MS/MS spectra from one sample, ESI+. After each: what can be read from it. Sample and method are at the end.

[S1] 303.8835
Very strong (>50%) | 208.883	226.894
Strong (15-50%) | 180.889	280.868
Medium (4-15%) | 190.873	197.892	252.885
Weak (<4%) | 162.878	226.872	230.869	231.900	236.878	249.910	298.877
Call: Likely inorganic or metal-containing ion. It comes off at 0.5 min.

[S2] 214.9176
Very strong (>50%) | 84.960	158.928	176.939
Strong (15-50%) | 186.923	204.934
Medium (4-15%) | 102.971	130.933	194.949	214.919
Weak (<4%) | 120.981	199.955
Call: Likely inorganic or metal-containing ion. It comes off at 0.5 min.

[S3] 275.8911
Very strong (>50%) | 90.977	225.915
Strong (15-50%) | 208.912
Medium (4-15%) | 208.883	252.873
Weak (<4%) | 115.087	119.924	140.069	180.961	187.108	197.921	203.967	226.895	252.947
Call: Likely inorganic or metal-containing ion. It comes off at 0.5 min.

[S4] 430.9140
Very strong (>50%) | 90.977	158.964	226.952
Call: Probably not a sample metabolite as such: salt cluster ion, C6H6O12Na7+. It comes off at 0.6 min.

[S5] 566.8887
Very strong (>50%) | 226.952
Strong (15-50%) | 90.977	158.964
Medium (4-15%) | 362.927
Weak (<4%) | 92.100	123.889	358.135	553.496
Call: Likely inorganic or metal-containing ion. It comes off at 0.6 min.

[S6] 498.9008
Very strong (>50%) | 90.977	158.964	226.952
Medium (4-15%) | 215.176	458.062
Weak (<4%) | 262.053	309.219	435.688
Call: Probably not a sample metabolite as such: salt cluster ion, C7H3O10F6Na6+. It comes off at 0.6 min.

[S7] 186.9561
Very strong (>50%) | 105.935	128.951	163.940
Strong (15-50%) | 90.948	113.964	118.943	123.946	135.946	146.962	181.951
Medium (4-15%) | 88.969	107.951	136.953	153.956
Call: Likely inorganic or metal-containing ion. It comes off at 0.6 min.

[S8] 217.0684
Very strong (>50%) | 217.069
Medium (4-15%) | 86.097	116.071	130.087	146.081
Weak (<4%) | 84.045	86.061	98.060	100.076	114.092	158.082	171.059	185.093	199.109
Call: By mass alone: 86.061 C4H8NO+, 84.045 C4H6NO+. No formula scored well. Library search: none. It comes off at 0.6 min.

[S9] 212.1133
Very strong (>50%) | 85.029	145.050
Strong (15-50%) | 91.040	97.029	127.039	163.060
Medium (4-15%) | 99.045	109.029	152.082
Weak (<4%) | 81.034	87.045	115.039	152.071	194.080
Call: [M+NH4]+ of C7H14O6; a weak lead is Methyl beta-galactoside, COC1OC(CO)C(O)C(O)C1O or something close to it. It comes off at 0.7 min.
Peak formulas, by exact mass: 163.060: C6H11O5+ (loss of CH7NO); 145.050: C6H9O4+ (loss of CH9NO2); 127.039: C6H7O3+ (loss of CH11NO3); 109.029: C6H5O2+ (loss of CH13NO4); 99.045: C5H7O2+ (loss of C2H11NO4); 97.029: C5H5O2+ (loss of C2H13NO4); 91.040: C3H7O3+ (loss of C4H11NO3); 85.029: C4H5O2+ (loss of C3H13NO4)
Ranked candidates for C7H14O6 [M+NH4]+: Methyl beta-galactoside, COC1OC(CO)C(O)C(O)C1O, p=51%; 1-(5-hydroxy-4-methoxy-1,3-dioxan-2-yl)ethane-1,2-diol, COC1OC(C(O)CO)OCC1O, p=11%; not listed, p=38%

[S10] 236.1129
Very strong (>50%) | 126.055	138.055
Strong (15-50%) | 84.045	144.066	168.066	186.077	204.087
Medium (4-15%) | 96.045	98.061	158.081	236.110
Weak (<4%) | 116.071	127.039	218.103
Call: Likely Methyl 2-acetamido-2-deoxy-glucopyranoside, COC1OC(CO)C(O)C(O)C1NC(C)=O or a close isomer (C9H17NO6, [M+H]+). It comes off at 0.8 min.
Peak formulas, by exact mass: 204.087: C8H14NO5+ (loss of CH4O); 186.077: C8H12NO4+ (loss of CH6O2); 168.066: C8H10NO3+ (loss of CH8O3); 158.081: C7H12NO3+ (loss of C2H6O3); 144.066: C6H10NO3+ (loss of C3H8O3); 138.055: C7H8NO2+ (loss of C2H10O4); 126.055: C6H8NO2+ (loss of C3H10O4); 98.061: C5H8NO+ (loss of C4H10O5); 96.045: C5H6NO+ (loss of C4H12O5); 84.045: C4H6NO+ (loss of C5H12O5)

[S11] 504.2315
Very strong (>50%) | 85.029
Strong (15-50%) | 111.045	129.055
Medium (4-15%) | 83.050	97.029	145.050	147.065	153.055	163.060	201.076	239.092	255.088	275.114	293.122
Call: By mass alone: 129.055 C6H9O3+, 111.045 C6H7O2+, 97.029 C5H5O2+, 85.029 C4H5O2+, 83.050 C5H7O+. No formula scored well. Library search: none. It comes off at 0.8 min.

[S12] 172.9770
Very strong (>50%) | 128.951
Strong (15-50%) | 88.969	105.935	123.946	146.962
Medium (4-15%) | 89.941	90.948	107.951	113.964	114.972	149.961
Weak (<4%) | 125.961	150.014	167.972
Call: Likely inorganic or metal-containing ion. It comes off at 0.8 min.

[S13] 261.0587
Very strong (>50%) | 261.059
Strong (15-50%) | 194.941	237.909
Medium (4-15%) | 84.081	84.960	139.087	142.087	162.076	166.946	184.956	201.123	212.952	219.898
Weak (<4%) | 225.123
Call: No formula scored well. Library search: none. It comes off at 0.8 min.

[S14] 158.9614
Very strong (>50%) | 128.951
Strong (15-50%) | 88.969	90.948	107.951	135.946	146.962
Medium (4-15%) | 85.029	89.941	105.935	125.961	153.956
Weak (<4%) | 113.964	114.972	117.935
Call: Likely inorganic or metal-containing ion. It comes off at 0.8 min.

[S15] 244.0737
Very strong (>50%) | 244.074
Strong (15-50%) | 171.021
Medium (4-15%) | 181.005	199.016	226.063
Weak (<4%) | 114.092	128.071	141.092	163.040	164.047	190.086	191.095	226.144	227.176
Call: Tentative composition C11H15ClNO3+. It comes off at 0.8 min.
Peak formulas, by exact mass: 244.074: precursor; 226.063: C11H13ClNO2+ (loss of H2O); 199.016: C9H8ClO3+ (loss of C2H7N); 190.086: C11H12NO2+ (loss of H3ClO); 181.005: C9H6ClO2+ (loss of C2H9NO); 171.021: C8H8ClO2+ (loss of C3H7NO); 164.047: C6H11ClNO2+ (loss of C5H4O); 128.071: C6H10NO2+ (loss of C5H5ClO); 114.092: C6H12NO+ (loss of C5H3ClO2)

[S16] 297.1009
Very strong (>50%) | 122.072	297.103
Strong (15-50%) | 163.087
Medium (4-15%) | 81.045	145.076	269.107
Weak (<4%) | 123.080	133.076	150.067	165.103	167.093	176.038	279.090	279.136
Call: Tentative composition C12H17N4O3S+. It comes off at 0.8 min.
Peak formulas, by exact mass: 297.103: precursor; 269.107: C11H17N4O2S+ (loss of CO); 163.087: C9H11N2O+ (loss of C3H6N2O2S); 145.076: C9H9N2+ (loss of C3H8N2O3S); 122.072: C6H8N3+ (loss of C6H9NO3S); 81.045: C4H5N2+

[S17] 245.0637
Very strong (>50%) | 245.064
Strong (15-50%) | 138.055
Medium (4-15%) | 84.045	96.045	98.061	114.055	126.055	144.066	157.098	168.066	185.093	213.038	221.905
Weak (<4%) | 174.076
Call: Losses from the precursor: CH4O to 213.038. By mass alone: 114.055 C5H8NO2+, 98.061 C5H8NO+, 96.045 C5H6NO+, 84.045 C4H6NO+. No formula scored well. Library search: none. It comes off at 0.9 min.

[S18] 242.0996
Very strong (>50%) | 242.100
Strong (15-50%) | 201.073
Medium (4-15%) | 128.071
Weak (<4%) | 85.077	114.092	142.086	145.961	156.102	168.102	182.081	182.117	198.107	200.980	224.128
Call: Tentative composition C9H17NNaO5+. A better scan would help confirm this. It comes off at 0.9 min.
Peak formulas, by exact mass: 242.100: precursor; 201.073: C7H14NaO5+ (loss of C2H3N); 168.102: C9H14NO2+ (loss of H3NaO3); 156.102: C8H14NO2+ (loss of CH3NaO3); 142.086: C7H12NO2+ (loss of C2H5NaO3); 128.071: C6H10NO2+ (loss of C3H7NaO3); 114.092: C6H12NO+ (loss of C3H5NaO4)

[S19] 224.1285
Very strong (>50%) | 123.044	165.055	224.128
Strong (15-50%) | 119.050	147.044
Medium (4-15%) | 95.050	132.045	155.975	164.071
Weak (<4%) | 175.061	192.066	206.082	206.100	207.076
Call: [M]+ of C12H18NO3; best candidate, uncertain: tyrosine betaine, C[N+](C)(C)C(Cc1ccc(O)cc1)C(=O)O. It comes off at 0.9 min.
Peak formulas, by exact mass: 224.128: precursor; 165.055: C9H9O3+ (loss of C3H9N); 164.071: C9H10NO2+ (loss of C3H8O); 147.044: C9H7O2+ (loss of C3H11NO); 123.044: C7H7O2+ (loss of C5H11NO); 119.050: C8H7O+ (loss of C4H11NO2); 95.050: C6H7O+ (loss of C6H11NO2)
Ranked candidates for C12H18NO3 [M]+: tyrosine betaine, C[N+](C)(C)C(Cc1ccc(O)cc1)C(=O)O, p=68%; not listed, p=32%

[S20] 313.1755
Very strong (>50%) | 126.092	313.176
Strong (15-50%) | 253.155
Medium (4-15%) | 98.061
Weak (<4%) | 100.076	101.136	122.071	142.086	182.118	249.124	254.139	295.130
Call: Tentative composition C15H25N2O5+. It comes off at 0.9 min.
Peak formulas, by exact mass: 313.176: precursor; 253.155: C13H21N2O3+ (loss of C2H4O2); 126.092: C7H12NO+ (loss of C8H13NO4); 98.061: C5H8NO+

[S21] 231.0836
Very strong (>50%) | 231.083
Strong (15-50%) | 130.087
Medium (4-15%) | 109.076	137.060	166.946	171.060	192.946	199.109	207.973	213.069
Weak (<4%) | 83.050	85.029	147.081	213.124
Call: Likely inorganic or metal-containing ion. A better scan would help confirm this. It comes off at 1.0 min.

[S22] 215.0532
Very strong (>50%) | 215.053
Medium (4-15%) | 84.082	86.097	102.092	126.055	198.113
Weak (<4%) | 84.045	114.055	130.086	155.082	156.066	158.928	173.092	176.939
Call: By mass alone: 84.045 C4H6NO+. No formula scored well. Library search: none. It comes off at 1.0 min.

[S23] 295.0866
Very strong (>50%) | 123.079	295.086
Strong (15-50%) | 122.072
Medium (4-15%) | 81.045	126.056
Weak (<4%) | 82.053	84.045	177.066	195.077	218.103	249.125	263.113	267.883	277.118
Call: Ion C12H15N4O3S+, likely [M+H]+ of C12H14N4O3S; structure open. It comes off at 1.0 min.
Peak formulas, by exact mass: 295.086: precursor; 126.056: C6H8NO2+ (loss of C6H7N3OS); 123.079: C6H9N3+•; 122.072: C6H8N3+ (loss of C6H7NO3S); 81.045: C4H5N2+
Ranked candidates for C12H14N4O3S [M+H]+: Cc1ncc(Cn2c(C)c(CC(=O)O)sc2=O)c(N)n1 (in silico), p=14%; Cc1ncc(C[n+]2csc(C(O)C(=O)[O-])c2C)c(N)n1 (in silico), p=3%; not listed, p=83%

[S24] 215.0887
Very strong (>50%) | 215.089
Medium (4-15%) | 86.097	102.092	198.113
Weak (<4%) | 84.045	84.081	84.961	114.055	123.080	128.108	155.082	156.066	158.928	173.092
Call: By mass alone: 173.092 C7H13N2O3+. No formula scored well. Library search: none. It comes off at 1.0 min.

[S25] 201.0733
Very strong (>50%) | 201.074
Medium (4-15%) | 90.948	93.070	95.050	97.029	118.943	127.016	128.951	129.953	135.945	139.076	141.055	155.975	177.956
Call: Likely inorganic or metal-containing ion. A better scan would help confirm this. It comes off at 1.0 min.

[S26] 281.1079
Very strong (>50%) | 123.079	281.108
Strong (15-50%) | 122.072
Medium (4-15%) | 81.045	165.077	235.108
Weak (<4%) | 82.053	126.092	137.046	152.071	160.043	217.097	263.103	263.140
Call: By mass alone: 126.092 C7H12NO+, 122.072 C6H8N3+, 81.045 C4H5N2+. No formula scored well. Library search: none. It comes off at 1.0 min.

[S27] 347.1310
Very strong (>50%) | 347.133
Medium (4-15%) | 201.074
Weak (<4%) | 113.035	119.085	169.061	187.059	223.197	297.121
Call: Tentative composition C13H24NaO9+. It comes off at 1.1 min.
Peak formulas, by exact mass: 347.133: precursor; 201.074: C7H14NaO5+ (loss of C6H10O4); 187.059: C6H12NaO5+ (loss of C7H12O4)
Ranked candidates for C13H24O9 [M+Na]+: CC1OC(OC2C(C)OC(CO)C(O)C2O)C(O)C(O)C1O, p=20%; COC1OC(C)C(O)C(O)C1OC1OC(C)C(O)C(O)C1O, p=6%; COC1OC(C)C(O)C(OC2OC(C)C(O)C(O)C2O)C1O, p=4%; not listed, p=70%

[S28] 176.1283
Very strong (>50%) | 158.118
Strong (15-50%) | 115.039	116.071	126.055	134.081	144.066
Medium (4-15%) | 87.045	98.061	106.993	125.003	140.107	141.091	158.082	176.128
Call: Ion C8H18NO3+, likely [M+H]+ of C8H17NO3; structure open. A better scan would help confirm this. It comes off at 1.1 min.
Peak formulas, by exact mass: 176.128: precursor; 158.118: C8H16NO2+ (loss of H2O); 141.091: C8H13O2+ (loss of H2O + NH3); 140.107: C8H14NO+ (loss of 2 H2O); 134.081: C5H12NO3+ (loss of C3H6); 116.071: C5H10NO2+ (loss of C3H8O); 98.061: C5H8NO+ (loss of C3H10O2); 87.045: C4H7O2+ (loss of C4H11NO)

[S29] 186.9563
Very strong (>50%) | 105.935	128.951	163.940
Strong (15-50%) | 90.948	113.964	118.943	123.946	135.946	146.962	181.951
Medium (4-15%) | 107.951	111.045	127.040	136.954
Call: Likely inorganic or metal-containing ion. It comes off at 1.1 min.

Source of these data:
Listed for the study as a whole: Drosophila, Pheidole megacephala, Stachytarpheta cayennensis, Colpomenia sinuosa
Mass spectrometer: Q Exactive
Preparation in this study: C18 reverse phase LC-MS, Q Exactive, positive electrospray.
Sample metadata: method: C18 reverse phase, positive mode, Q Exactive; extract: methanol (100%); material: seawater dissolved organic matter; latitude and longitude as deposited: 21.63 N, 158.05 W
Dataset: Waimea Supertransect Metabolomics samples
